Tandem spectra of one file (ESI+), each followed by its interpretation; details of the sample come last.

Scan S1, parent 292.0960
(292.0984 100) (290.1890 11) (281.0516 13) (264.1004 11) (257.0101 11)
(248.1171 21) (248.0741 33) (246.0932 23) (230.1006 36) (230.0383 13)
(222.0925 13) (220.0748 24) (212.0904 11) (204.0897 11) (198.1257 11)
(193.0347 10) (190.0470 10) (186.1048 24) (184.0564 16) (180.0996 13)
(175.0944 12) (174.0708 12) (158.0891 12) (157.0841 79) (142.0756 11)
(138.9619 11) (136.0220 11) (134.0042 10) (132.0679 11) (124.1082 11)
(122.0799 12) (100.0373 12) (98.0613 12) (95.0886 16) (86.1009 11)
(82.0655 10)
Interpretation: Ranked ion formulas (unconfirmed): C10H18N3O5S+ (78% of fragment height). Losses from the precursor: CO to 264.1004, CH2O2 to 246.0932. Low-mass fragments fit 122.0799 C4H12NO3+. Eluted at 46 s.

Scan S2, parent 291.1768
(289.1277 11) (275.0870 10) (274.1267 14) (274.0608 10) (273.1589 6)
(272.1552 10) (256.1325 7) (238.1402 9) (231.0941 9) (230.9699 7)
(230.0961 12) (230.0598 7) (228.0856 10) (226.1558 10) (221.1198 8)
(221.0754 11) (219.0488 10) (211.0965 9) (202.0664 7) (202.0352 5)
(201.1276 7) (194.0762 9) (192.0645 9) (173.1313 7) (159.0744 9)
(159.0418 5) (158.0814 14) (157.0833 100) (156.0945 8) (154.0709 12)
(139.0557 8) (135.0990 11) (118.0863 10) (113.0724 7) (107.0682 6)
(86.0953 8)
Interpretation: Low-mass fragments fit 118.0863 C5H12NO2+, 113.0724 C5H9N2O+, 86.0953 C5H12N+. Eluted at 54 s.

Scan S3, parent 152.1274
(152.1276 13)[C6H18NO3+ (precursor)] (137.9868 13) (136.0975 14) (135.1360 17) (135.1017 100)[C6H15O3+ loss of NH3]
(135.0712 13) (133.0168 9) (131.9692 15) (125.0014 9) (118.0948 15)
(117.0902 40)[C6H13O2+ loss of H2O + NH3] (107.0475 11) (106.9941 12)
Interpretation: Ion C6H18NO3+, likely [M+NH4]+ of C6H14O3; structure open. A better scan would help confirm this. (p = 0.75). Eluted at 58 s.
Possible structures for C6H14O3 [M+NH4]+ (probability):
- 1,1'-oxydi-2-propanol, CC(O)COCC(C)O, p=12%
- poly(propylene glycol) macromolecule, CC(O)COC(C)CO, p=9%
- 3-(3-hydroxypropoxy)propan-1-ol, OCCCOCCCO, p=5%
- none of these, p=74%

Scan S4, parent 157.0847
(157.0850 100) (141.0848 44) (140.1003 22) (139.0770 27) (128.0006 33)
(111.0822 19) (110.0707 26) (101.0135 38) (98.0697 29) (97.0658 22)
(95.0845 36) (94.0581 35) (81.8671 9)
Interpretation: Ion formula probably C8H13O3+. A better scan would help confirm this. Eluted at 96 s.

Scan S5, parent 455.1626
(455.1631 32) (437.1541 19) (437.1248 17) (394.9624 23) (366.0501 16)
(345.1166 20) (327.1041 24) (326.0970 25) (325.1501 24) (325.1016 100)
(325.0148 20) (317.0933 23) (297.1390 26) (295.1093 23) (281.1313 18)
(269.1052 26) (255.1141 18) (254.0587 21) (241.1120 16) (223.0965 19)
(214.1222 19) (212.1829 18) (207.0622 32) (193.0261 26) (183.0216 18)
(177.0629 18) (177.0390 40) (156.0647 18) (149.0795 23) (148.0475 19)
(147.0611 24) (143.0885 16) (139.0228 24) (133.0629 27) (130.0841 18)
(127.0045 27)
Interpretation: Losses from the precursor: H2O to 437.1541. Eluted at 96 s.

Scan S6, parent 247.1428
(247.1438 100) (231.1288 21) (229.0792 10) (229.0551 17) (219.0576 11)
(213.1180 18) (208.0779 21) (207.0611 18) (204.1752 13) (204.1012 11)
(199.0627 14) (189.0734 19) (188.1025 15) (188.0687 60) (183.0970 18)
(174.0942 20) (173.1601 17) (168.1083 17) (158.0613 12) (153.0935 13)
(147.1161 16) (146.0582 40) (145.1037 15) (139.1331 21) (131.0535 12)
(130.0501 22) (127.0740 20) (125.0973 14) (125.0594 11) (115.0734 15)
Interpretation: Tentatively Hypaphorine, C[N+](C)(C)C(Cc1c[nH]c2ccccc12)C(=O)O (C14H19N2O2, [M]+). Much of the strong signal is not assigned to this ion. Eluted at 111 s.

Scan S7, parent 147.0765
(147.0754 100)[C5H11N2O3+ (precursor)] (131.0535 23) (130.0499 53)[C5H8NO3+ loss of NH3] (101.0735 21)
Interpretation: Ion C5H11N2O3+, likely [M+H]+ of C5H10N2O3; structure open. (p = 0.90). Eluted at 120 s.
Possible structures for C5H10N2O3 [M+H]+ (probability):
- Glutamine, NC(=O)CCC(N)C(=O)O, p=37%
- 3-amino-2-[formyl(methyl)amino]propanoic acid, CN(C=O)C(CN)C(=O)O, p=6%
- 2-oxoethyl N-(2-aminoethyl)carbamate, NCCNC(=O)OCC=O, p=5%
- none of these, p=52%

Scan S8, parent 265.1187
(265.1153 51)[C13H17N2O4+ (precursor)] (255.0981 16) (249.1440 13) (248.0942 13)[C13H14NO4+ loss of NH3] (248.0670 13)
(247.1044 10) (239.0235 14) (229.1459 11) (228.1552 9) (220.0938 9)
(219.1133 9)[C12H15N2O2+ loss of CH2O2] (207.1056 9) (203.1184 9)[C12H15N2O+ loss of CH2O3] (203.0928 12) (202.0840 10)[C12H12NO2+ loss of CH5NO2]
(199.8900 10) (197.0620 13) (189.1340 10) (186.1061 11) (186.0681 11)
(177.0632 10) (173.0713 8)[C10H9N2O+ loss of C3H8O3] (169.0576 13) (159.1124 26) (136.0755 34)[C8H10NO+]
(135.9269 9) (130.0508 100)[C5H8NO3+] (129.0670 38)[C5H9N2O2+] (123.0456 13)[C7H7O2+] (111.0425 12)[C6H7O2+]
(107.0890 9) (97.0699 14) (96.0542 8) (95.0905 10) (84.0456 15)[C4H6NO+]
(84.0328 10)
Interpretation: Tentatively Phenylacetylglutamine, NC(=O)CCC(NC(=O)Cc1ccccc1)C(=O)O (C13H16N2O4, [M+H]+). Class: Carboxylic acids and derivatives. (p = 0.57). Eluted at 127 s.
Possible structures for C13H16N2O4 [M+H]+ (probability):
- Phenylacetylglutamine, NC(=O)CCC(NC(=O)Cc1ccccc1)C(=O)O, p=57%
- none of these, p=43%

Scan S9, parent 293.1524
(293.1534 37)[C12H25N2O4S+ (precursor)] (291.1899 5) (281.0775 6) (277.0157 6) (276.1943 5)
(276.1082 6) (247.1449 6)[C11H23N2O2S+ loss of CH2O2] (246.1066 5) (242.1239 6) (223.0278 5)
(218.1152 5) (211.1020 6) (182.0393 6) (180.0507 6) (179.0497 100)[C5H11N2O3S+]
(179.0024 6) (174.0914 6)[C11H12NO+] (172.0740 6) (169.0829 5) (165.0520 5)
(162.0226 22)[C5H8NO3S+] (161.9920 8) (161.8846 6) (160.0704 7) (147.1280 5)
(145.0100 6)[C9H5S+] (144.0284 5)[C5H6NO4+] (140.1119 5) (116.0671 6) (115.1036 5)
(109.0928 5) (106.0484 6)[C3H8NO3+] (105.8537 5) (98.1044 6) (97.0991 6)
(76.0209 5)[C2H6NS+]
Interpretation: [M+H]+ of C12H24N2O4S; probably S-(1-hydroxy-3-methylhexan-3-yl)-cysteinylglycine, CCCC(C)(CCO)SCC(N)C(=O)NCC(=O)O or a near isomer. (p = 0.71). Eluted at 135 s.
Possible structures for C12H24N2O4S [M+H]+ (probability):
- S-(1-hydroxy-3-methylhexan-3-yl)-cysteinylglycine, CCCC(C)(CCO)SCC(N)C(=O)NCC(=O)O, p=71%
- none of these, p=29%

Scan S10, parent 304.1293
(304.1308 40)[C15H18N3O4+ (precursor)] (287.1040 13)[C15H15N2O4+ loss of NH3] (286.1205 22)[C15H16N3O3+ loss of H2O] (285.0875 10) (273.1058 13)
(267.1163 9) (241.1008 14) (229.0746 9) (211.0967 10)[C11H15O4+ loss of C4H3N3] (211.0664 9)
(207.1054 8) (205.0927 8) (190.1321 8)[C11H16N3+] (185.0967 8)[C13H13O+] (181.0764 10)[C12H9N2+]
(175.0893 11) (170.0636 9) (168.0852 8) (159.0704 12) (158.0616 21)[C10H8NO+]
(158.0323 9) (147.0764 30)[C5H11N2O3+] (141.0851 8) (141.0567 9) (136.0638 10)
(132.0708 8) (131.0675 15) (130.0662 100)[C9H8N+] (129.0673 34)[C5H9N2O2+] (113.0577 8)
(111.1117 8) (107.0827 9)[C3H11N2O2+] (104.0660 9) (101.0757 13) (97.0639 14)[C6H9O+]
(84.0455 8)[C4H6NO+]
Interpretation: Tentatively indol-3-ylacetylglutamine, NC(=O)CCC(NC(=O)Cc1c[nH]c2ccccc12)C(=O)O (C15H17N3O4, [M+H]+). Class: Carboxylic acids and derivatives. (p = 0.68). Eluted at 144 s.
Possible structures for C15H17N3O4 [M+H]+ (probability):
- indol-3-ylacetylglutamine, NC(=O)CCC(NC(=O)Cc1c[nH]c2ccccc12)C(=O)O, p=68%
- NC(=O)CCC(NC(=O)Cc1cc2ccccc2[nH]1)C(=O)O, p=7%
- none of these, p=25%

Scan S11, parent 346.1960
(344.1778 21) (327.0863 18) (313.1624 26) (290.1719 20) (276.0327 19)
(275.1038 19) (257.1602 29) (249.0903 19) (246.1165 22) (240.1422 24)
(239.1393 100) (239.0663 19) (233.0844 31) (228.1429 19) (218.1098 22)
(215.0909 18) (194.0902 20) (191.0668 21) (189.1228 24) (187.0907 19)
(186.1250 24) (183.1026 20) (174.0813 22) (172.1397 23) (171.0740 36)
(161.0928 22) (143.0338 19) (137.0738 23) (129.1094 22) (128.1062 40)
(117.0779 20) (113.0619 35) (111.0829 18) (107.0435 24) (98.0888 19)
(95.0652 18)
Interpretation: Ion formula probably C15H28N3O6+. A better scan would help confirm this. Eluted at 145 s.

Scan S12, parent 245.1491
(245.1506 85)[C11H21N2O4+ (precursor)] (243.0578 19) (239.0938 13) (229.1275 16) (228.1210 36)[C11H18NO4+ loss of NH3]
(227.1371 35)[C11H19N2O3+ loss of H2O] (226.1588 13) (224.0642 14) (222.1070 5) (215.0820 26)
(211.1051 18) (209.1565 17) (208.1612 17) (202.0296 18) (199.1414 19)
(194.1344 16) (194.0345 17) (185.0805 14)[C9H13O4+ loss of C2H8N2] (184.1089 10) (172.1160 14)
(170.1829 16) (168.1341 19) (163.0753 15)[C10H11O2+ loss of CH10N2O2] (151.1066 15)[C5H15N2O3+ loss of C6H6O] (148.1008 16)
(148.0596 19)[C5H10NO4+ loss of C6H11N] (147.0759 72)[C5H11N2O3+ loss of C6H10O] (147.0364 19) (140.0791 17) (130.0773 12)
(130.0497 100)[C5H8NO3+] (130.0024 15) (129.0663 57)[C5H9N2O2+] (84.0436 21)[C4H6NO+] (83.0552 17)
Interpretation: Ion C11H21N2O4+, likely [M+H]+ of C11H20N2O4; structure open. Class: Carboxylic acids and derivatives. (p = 0.85). Eluted at 147 s.
Possible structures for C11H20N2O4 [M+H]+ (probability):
- hexanoylglutamine, CCCCCC(=O)NC(CCC(N)=O)C(=O)O, p=18%
- isocaproylglutamine, CC(C)CCC(=O)NC(CCC(N)=O)C(=O)O, p=7%
- none of these, p=75%

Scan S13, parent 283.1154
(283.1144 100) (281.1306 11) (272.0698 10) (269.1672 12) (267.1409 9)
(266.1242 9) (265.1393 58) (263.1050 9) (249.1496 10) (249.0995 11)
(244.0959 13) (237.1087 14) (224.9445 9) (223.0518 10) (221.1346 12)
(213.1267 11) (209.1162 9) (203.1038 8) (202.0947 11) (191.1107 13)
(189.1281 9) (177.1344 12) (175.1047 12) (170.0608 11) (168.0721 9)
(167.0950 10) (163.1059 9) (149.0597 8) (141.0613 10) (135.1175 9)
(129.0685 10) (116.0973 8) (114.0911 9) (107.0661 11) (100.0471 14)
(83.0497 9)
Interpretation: Losses from the precursor: CH2O2 to 237.1087, C2H2O3 to 209.1162. Low-mass fragments fit 135.1175 C10H15+. Eluted at 148 s.

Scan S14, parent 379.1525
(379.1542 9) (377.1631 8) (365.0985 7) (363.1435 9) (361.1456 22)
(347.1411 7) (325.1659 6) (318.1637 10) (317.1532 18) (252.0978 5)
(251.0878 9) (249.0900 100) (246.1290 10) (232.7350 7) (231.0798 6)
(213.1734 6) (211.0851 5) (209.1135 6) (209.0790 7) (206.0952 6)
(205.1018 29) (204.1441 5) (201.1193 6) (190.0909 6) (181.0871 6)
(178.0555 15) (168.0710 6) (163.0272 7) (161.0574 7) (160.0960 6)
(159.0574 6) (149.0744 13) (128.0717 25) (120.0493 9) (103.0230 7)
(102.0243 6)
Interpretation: Ranked ion formulas (unconfirmed): C15H27N2O7S+ (85% of fragment height). Losses from the precursor: H2O to 361.1456. Eluted at 151 s.

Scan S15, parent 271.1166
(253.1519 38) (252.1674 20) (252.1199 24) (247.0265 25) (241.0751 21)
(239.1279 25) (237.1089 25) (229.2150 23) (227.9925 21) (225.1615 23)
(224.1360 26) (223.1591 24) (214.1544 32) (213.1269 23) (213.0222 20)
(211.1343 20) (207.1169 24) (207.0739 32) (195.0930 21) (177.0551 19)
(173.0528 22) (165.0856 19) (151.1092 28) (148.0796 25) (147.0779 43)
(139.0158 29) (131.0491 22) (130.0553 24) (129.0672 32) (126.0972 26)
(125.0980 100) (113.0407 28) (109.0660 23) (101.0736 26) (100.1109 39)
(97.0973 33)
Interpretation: Losses from the precursor: C6H10O5 to 109.0660. Low-mass fragments fit 125.0980 C8H13O+, 100.1109 C6H14N+. Eluted at 153 s.

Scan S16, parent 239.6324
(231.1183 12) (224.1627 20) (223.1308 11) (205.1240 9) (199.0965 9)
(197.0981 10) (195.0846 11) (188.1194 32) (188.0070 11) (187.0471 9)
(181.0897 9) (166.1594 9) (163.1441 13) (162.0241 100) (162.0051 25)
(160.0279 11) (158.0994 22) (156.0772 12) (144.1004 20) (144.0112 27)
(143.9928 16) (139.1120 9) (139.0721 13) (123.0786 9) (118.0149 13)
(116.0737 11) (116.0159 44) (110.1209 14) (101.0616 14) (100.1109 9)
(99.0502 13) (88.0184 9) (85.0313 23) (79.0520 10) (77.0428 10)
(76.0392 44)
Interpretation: Unassigned. Eluted at 154 s.

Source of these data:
Organism: Homo sapiens
Acquired on: maXis
Preparation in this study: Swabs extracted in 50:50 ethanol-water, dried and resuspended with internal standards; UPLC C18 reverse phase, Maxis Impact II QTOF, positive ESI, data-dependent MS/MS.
Sample metadata: time: Week 9; material: skin swab, armpit; method: reverse phase C18, positive ESI, Maxis Impact II; clinical group: healthy
Study: Lululemon clothes study
